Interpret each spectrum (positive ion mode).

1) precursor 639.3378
strong (>30%): 219.1491 [C13H19N2O+] 222.1120 [C12H16NO3+] 293.1862 [C16H25N2O3+] 639.3383 [precursor]
medium (5-30%): 150.0907 [C9H12NO+] 191.1532 [C12H19N2+] 220.1519 223.1163 291.1697 [C16H23N2O3+] 294.1872 401.2049 [C22H29N2O5+] 439.2708 [C25H35N4O3+] 440.2582 [C30H34NO2+] 457.2823 621.3289 [C34H45N4O7+] 622.3333
weak (<5%): 110.0966 [C7H12N+] 123.0439 147.0433 [C9H7O2+] 165.0530 271.0599 292.1706 383.1981 441.2588 458.2841 512.2757 [C28H38N3O6+] 603.3233 604.3155 623.3354 636.2699 637.2534 637.3116
-> Best ion formula, uncertain: C34H47N4O8+. (p = 0.56). RT 3.4 min.

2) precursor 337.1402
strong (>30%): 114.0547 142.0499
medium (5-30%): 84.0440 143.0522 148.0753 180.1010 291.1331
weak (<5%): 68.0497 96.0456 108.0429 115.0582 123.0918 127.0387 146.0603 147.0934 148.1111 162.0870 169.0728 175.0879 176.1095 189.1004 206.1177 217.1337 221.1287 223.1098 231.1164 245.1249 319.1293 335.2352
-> Neutral losses: CH2O2 to 291.1331. By mass alone: 142.0499 C6H8NO3+, 114.0547 C5H8NO2+, 84.0440 C4H6NO+. RT 3.5 min.

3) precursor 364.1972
strong (>30%): 162.0911 [C10H12NO+] 207.1129 [C11H15N2O2+] 305.1499 [C16H21N2O4+] 364.1982 [precursor]
medium (5-30%): 123.0445 [C7H7O2+] 124.1118 [C8H14N+] 130.0968 [C5H12N3O+] 134.0962 [C9H12N+] 135.0963 146.0965 [C10H12N+] 149.0723 149.1086 150.0902 [C9H12NO+] 163.0934 169.1324 [C9H17N2O+] 170.1162 179.1175 [C10H15N2O+] 190.0870 [C11H12NO2+] 191.1183 [C11H15N2O+] 208.1153 219.1140 222.1115 [C12H16NO3+] 231.1481 [C14H19N2O+] 233.1268 235.1051 259.1453 261.1594 [C15H21N2O2+] 276.1687 [C15H22N3O2+] 277.1548 [C15H21N2O3+] 302.1578 304.1656 [C16H22N3O3+] 306.1524 319.1789 347.1707 [C17H23N4O4+] 362.1713 362.2033
-> Ion C17H26N5O4+, likely [M+H]+ of C17H25N5O4; structure open. A better scan would help confirm this. (p = 0.75). RT 3.0 min.

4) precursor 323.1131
strong (>30%): 145.0273 [C9H5O2+] 177.0540 [C10H9O3+]
medium (5-30%): 117.0317 144.0792 146.0302 149.0600 [C9H9O2+] 164.1434 176.1047 178.0587 194.0824 236.1635 303.1682 321.1789 321.2167
weak (<5%): 83.0513 118.0366 136.0760 159.0903 163.1185 199.0926 207.1117 215.1212 216.1046 217.1335 218.1031 221.1222 231.1502 233.1264 234.1008 239.1205 241.1001 248.1116 250.1069 262.1056 268.1356 307.1509
-> Ion C16H19O7+, likely [M+H]+ of C16H18O7; structure open. A better scan would help confirm this. (p = 0.75). RT 3.0 min.

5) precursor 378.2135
strong (>30%): 273.1611 319.1654 [C17H23N2O4+] 378.2132 [precursor]
medium (5-30%): 132.0830 134.0956 [C9H12N+] 138.1280 [C9H16N+] 144.0792 147.0912 [C9H11N2+] 148.0747 [C9H10NO+] 160.0749 [C10H10NO+] 162.0933 163.0464 178.0862 [C10H12NO2+] 178.1128 188.0736 203.1166 [C12H15N2O+] 212.1300 227.1169 [C14H15N2O+] 245.1693 252.1155 257.1256 263.1349 272.1714 [C11H22N5O3+] 274.1621 276.1292 277.1184 [C14H17N2O4+] 286.1051 291.1720 292.1751 [C14H22N5O2+] 318.1794 [C17H24N3O3+] 320.1679 336.1938 376.1843
weak (<5%): 130.0646 [C9H8N+] 189.0642 316.1172
-> Ion C18H28N5O4+, likely [M+H]+ of C18H27N5O4; structure open. A better scan would help confirm this. (p = 0.71). RT 3.4 min.

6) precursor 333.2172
strong (>30%): 245.1282 [C14H17N2O2+] 333.2172 [precursor]
medium (5-30%): 118.0381 133.0759 [C8H9N2+] 145.0285 [C9H5O2+] 146.0324 149.0655 151.0849 177.0542 [C10H9O3+] 178.0586 187.0879 227.1156 246.1320 257.1622 263.1385 [C14H19N2O3+] 273.1242 273.1544 315.2050 [C19H27N2O2+] 316.1737 331.1899
weak (<5%): 130.0650 [C9H8N+] 146.0952 [C10H12N+] 147.0430 [C9H7O2+] 149.1066 [C9H13N2+] 158.0943 177.1020 [C10H13N2O+] 180.1027 201.1346 203.1166 [C12H15N2O+] 215.0808 217.1025 228.1212 244.0848 277.1581 315.1356 316.2042
-> Ion C19H29N2O3+, likely [M+H]+ of C19H28N2O3; structure open. (p = 0.78). RT 3.4 min.

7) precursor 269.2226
strong (>30%): 195.1497 [C11H19N2O+] 251.2123 [C15H27N2O+] 269.2231 [precursor]
medium (5-30%): 108.0432 121.0668 122.0860 135.0926 137.1073 [C8H13N2+] 138.1139 147.0869 148.0970 150.1240 151.1228 [C9H15N2+] 165.1031 165.1382 [C10H17N2+] 166.1103 177.1372 178.1245 182.0852 193.1702 [C12H21N2+] 196.1538 203.1545 [C13H19N2+] 213.1588 [C11H21N2O2+] 215.0819 222.1118 249.1595 250.1631 251.1160 267.1507 267.2047
weak (<5%): 134.0578 184.1124 193.1338 206.0854 209.1074 223.1138
-> Best ion formula, uncertain: C15H29N2O2+. (p = 0.65). RT 3.1 min.

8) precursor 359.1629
strong (>30%): 134.0966 [C9H12N+] 163.0386 [C9H7O3+]
medium (5-30%): 117.0304 130.0644 [C9H8N+] 135.0446 [C8H7O2+] 145.0295 160.0753 [C10H10NO+] 161.1086 162.0890 163.0975 164.0430 179.1153 186.0919 [C12H12NO+] 212.0723 216.0681 225.0976 226.0827 289.1576 302.1511 341.1803 357.1811
-> Best ion formula, uncertain: C19H23N2O5+. (p = 0.63). RT 3.6 min.

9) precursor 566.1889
strong (>30%): 147.0435 [C9H7O2+]
medium (5-30%): 130.0491 [C5H8NO3+] 148.0462 226.0692 238.0695 [C11H12NO5+] 293.1015 [C15H17O6+] 563.2561 564.2433
weak (<5%): 111.0437 [C6H7O2+] 127.0386 137.0600 148.1094 192.0667 196.0618 211.0867 213.0887 244.1320 256.0786 256.1176 [C12H18NO5+] 257.1281 261.1235 271.0609 [C15H11O5+] 275.0990 284.1395 292.1342 294.1066 367.1625 410.1653 437.1995 442.1806 445.1917 483.1883 499.2253 520.2436 548.2241 550.2151
-> Best ion formula, uncertain: C26H32NO13+. (p = 0.51). RT 3.2 min.

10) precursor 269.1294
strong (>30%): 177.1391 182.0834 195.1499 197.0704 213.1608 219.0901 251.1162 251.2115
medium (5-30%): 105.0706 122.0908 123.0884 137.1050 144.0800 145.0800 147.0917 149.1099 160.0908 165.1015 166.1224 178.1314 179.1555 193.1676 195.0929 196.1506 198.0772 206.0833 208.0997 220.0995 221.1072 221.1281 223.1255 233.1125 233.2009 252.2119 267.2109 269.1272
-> Ion formula C16H17N2O2+; adduct and structure open. A better scan would help confirm this. RT 3.1 min.

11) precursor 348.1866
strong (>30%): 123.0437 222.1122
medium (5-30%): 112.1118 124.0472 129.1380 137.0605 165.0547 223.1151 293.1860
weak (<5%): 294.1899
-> By mass alone: 129.1380 C7H17N2+, 112.1118 C7H14N+. RT 3.2 min.

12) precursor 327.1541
strong (>30%): 178.1240 222.1129 [C12H16NO3+] 250.1079 [C13H16NO4+] 264.1245 274.1064 [C15H16NO4+] 292.1158 [C15H18NO5+]
medium (5-30%): 121.0759 [C7H9N2+] 130.0649 [C9H8N+] 136.1094 148.1121 [C10H14N+] 150.0549 [C8H8NO2+] 160.0413 161.0705 [C9H9N2O+] 164.0681 164.1410 218.1128 219.1111 220.1338 [C13H18NO2+] 223.1127 224.1266 [C12H18NO3+] 225.1274 237.1255 239.0927 240.1010 241.0981 242.0867 246.1181 249.1236 [C13H17N2O3+] 251.1125 267.1329 [C13H19N2O4+] 271.1064 285.0998 309.1450 [C15H21N2O5+] 310.1306 325.1806 325.2016
-> Best ion formula, uncertain: C15H23N2O6+. (p = 0.76). RT 3.1 min.

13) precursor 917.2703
strong (>30%): 271.0601 [C15H11O5+]
medium (5-30%): 272.0634 301.0712 [C16H13O6+] 433.1140 [C21H21O10+] 755.2175 [C37H39O17+] 756.2212 917.2685 [precursor]
weak (<5%): 434.1153
-> Ion C43H49O22+, likely [M]+ of C43H49O22; structure open. (p = 0.86). RT 3.3 min.
Ranked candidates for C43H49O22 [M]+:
  Pelargonidin 3-(4'''-feruloylrutinoside)-5-glucoside, COc1cc(C=CC(=O)OC2C(C)OC(OCC3OC(Oc4cc5c(OC6OC(CO)C(O)C(O)C6O)cc(O)cc5[o+]c4-c4ccc(O)cc4)C(O)C(O)C3O)C(O)C2O)ccc1O 27%
  other 73%

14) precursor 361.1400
strong (>30%): 212.1071 [C14H14NO+] 256.0968 [C15H14NO3+] 258.1117 [C15H16NO3+] 284.0924 [C16H14NO4+] 308.0931 326.1035 [C18H16NO5+]
medium (5-30%): 103.0537 [C8H7+] 107.0480 [C7H7O+] 108.0434 [C6H6NO+] 131.0497 [C9H7O+] 136.0385 [C7H6NO2+] 149.0593 [C9H9O2+] 160.0396 [C9H6NO2+] 168.0791 182.0943 184.1117 [C13H14N+] 198.0890 216.1053 228.1032 230.1175 [C14H16NO2+] 237.1052 238.0874 254.1167 [C16H16NO2+] 257.1002 259.1111 268.0970 [C16H14NO3+] 270.1100 [C13H18O6+•] 271.1093 283.1108 285.0964 298.1098 299.1087 301.1185 [C16H17N2O4+] 327.1085 359.1586 359.1961
-> Ion C18H21N2O6+, likely [M+H]+ of C18H20N2O6; structure open. A better scan would help confirm this. (p = 0.80). RT 3.2 min.

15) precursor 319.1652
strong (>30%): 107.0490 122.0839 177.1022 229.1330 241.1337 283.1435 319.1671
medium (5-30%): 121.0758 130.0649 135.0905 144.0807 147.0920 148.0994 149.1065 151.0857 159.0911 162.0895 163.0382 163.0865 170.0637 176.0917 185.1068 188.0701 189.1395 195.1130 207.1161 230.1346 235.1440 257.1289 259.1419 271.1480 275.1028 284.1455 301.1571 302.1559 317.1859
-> Formula candidates: C17H23N2O4+ (score 0.89, explains 79%). If right, neutral C17H22N2O4, [M+H]+. Assuming C17H23N2O4+: fragment formulas: 283.1435 C17H19N2O2+, 275.1028 C14H15N2O4+, 257.1289 C15H17N2O2+, 241.1337 C15H17N2O+, 235.1440 C13H19N2O2+, 229.1330 C14H17N2O+, 207.1161 C16H15+, 195.1130 C10H15N2O2+, 188.0701 C11H10NO2+, 185.1068 C12H13N2+, 177.1022 C10H13N2O+, 176.0917 C7H14NO4+, 163.0865 C9H11N2O+, 163.0382 C9H7O3+, 159.0911 C10H11N2+, 151.0857 C8H11N2O+, 149.1065 C9H13N2+, 147.0920 C9H11N2+, 144.0807 C10H10N+, 135.0905 C8H11N2+, 130.0649 C9H8N+, 121.0758 C7H9N2+, 107.0490 C7H7O+. Neutral losses: 2 H2O to 283.1435. RT 3.2 min.

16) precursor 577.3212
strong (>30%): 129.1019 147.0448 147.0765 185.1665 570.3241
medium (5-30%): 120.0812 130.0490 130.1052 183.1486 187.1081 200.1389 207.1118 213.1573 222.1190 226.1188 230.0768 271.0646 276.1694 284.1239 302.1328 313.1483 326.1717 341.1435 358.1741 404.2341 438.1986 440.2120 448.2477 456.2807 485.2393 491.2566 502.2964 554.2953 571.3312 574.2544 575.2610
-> By mass alone: 130.0490 C5H8NO3+, 120.0812 C8H10N+. RT 3.4 min.

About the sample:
Organism or sample type: Solanum tuberosum
Instrument: maXis
Preparation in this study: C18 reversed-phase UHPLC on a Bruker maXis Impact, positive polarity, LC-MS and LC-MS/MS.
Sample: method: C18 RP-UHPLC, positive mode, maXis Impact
Data set: Food potato 2018
Tags: Food, potato
